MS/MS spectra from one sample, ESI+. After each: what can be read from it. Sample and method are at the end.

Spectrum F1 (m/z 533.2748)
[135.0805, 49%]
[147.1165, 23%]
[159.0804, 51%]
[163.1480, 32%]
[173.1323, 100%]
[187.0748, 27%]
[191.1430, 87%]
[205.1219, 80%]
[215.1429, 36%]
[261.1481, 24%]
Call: Low-mass fragments fit 173.1323 C13H17+, 163.1480 C12H19+. Formula: undetermined. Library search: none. It comes off at 279 s.

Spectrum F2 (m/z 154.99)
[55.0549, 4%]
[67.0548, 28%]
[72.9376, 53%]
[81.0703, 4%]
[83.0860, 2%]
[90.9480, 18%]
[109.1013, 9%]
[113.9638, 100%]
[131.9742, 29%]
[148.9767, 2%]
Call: Reads as inorganic or metal-containing ion. It comes off at 279 s.

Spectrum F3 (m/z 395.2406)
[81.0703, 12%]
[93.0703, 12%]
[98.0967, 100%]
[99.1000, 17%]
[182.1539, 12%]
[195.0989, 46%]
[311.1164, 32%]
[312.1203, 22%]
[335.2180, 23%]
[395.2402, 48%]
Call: Low-mass fragments fit 98.0967 C6H12N+, 93.0703 C7H9+, 81.0703 C6H9+. Formula: undetermined. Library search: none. It comes off at 280 s.

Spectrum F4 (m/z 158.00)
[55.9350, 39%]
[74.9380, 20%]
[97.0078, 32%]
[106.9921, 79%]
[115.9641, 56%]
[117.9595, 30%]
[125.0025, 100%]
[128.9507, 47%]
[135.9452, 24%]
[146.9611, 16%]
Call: Reads as inorganic or metal-containing ion. It comes off at 280 s.

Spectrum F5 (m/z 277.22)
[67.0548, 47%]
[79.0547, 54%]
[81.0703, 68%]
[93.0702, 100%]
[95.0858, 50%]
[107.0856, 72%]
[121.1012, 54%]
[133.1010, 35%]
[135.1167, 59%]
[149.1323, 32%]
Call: Low-mass fragments fit 67.0548 C5H7+. Formula: undetermined. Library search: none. It comes off at 280 s.

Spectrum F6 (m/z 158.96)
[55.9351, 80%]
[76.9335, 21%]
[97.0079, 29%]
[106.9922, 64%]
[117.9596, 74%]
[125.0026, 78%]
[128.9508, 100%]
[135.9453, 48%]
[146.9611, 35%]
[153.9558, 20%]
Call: Reads as calcium adduct ion (CaC4H2NO2Na+). It comes off at 281 s.

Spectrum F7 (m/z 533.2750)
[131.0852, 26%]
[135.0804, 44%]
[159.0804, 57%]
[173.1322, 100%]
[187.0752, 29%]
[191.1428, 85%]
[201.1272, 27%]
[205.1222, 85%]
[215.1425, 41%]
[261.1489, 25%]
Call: Low-mass fragments fit 173.1322 C13H17+, 131.0852 C10H11+. Formula: undetermined. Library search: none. It comes off at 282 s.

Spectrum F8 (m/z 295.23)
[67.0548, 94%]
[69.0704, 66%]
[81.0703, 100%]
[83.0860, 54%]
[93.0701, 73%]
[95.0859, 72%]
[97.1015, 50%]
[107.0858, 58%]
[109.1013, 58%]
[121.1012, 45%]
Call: Low-mass fragments fit 95.0859 C7H11+, 93.0701 C7H9+, 81.0703 C6H9+, 69.0704 C5H9+, 67.0548 C5H7+. Formula: undetermined. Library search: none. It comes off at 282 s.

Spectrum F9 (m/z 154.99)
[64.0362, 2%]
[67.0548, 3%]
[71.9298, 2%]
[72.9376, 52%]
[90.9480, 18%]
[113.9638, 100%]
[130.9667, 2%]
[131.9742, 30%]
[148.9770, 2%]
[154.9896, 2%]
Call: Reads as inorganic or metal-containing ion. It comes off at 283 s.

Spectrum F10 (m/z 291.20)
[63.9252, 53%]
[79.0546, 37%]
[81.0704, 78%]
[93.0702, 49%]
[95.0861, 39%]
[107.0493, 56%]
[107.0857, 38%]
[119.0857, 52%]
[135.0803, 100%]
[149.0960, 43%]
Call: Low-mass fragments fit 81.0704 C6H9+, 79.0546 C6H7+. Formula: undetermined. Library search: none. It comes off at 283 s.

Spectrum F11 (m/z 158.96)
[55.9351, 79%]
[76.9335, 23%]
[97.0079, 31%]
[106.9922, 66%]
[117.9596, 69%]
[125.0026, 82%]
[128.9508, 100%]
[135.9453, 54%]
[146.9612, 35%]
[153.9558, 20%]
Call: Reads as calcium adduct ion (CaC4H2NO2Na+). It comes off at 284 s.

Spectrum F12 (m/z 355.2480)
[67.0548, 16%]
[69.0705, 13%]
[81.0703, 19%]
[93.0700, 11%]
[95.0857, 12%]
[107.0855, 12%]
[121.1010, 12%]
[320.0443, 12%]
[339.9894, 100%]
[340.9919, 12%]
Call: Low-mass fragments fit 107.0855 C8H11+, 95.0857 C7H11+, 81.0703 C6H9+, 69.0705 C5H9+, 67.0548 C5H7+. Formula: undetermined. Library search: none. It comes off at 285 s.

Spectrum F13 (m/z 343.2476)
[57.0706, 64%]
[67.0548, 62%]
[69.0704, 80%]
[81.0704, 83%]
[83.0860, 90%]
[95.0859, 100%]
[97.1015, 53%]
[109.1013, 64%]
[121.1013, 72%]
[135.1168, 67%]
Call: Low-mass fragments fit 109.1013 C8H13+, 95.0859 C7H11+, 83.0860 C6H11+, 81.0704 C6H9+, 69.0704 C5H9+. Formula: undetermined. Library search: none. It comes off at 285 s.

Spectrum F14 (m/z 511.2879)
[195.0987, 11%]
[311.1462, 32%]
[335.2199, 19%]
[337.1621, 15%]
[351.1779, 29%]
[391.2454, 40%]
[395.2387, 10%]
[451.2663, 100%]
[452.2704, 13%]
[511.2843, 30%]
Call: Formula: undetermined. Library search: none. It comes off at 285 s.

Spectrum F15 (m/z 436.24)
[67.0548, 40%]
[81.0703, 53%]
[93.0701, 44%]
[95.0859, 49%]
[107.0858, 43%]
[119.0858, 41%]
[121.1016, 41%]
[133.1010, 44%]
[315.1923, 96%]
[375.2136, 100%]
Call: Best ion formula, uncertain: C22H36NaO7+. The selected precursor is its M+1 isotope peak. It comes off at 285 s.

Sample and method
Species: Euphorbiaceae
Acquired on: Q-Exactive Plus
Preparation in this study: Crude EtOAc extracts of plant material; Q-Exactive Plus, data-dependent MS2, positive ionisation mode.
Setting: New Caledonia
Method: Q-Exactive Plus, ddMS2, positive mode
Material: plant crude extract
Extract: ethyl acetate
Data set: New Caledonian Euphorbiaceae part1
MassIVE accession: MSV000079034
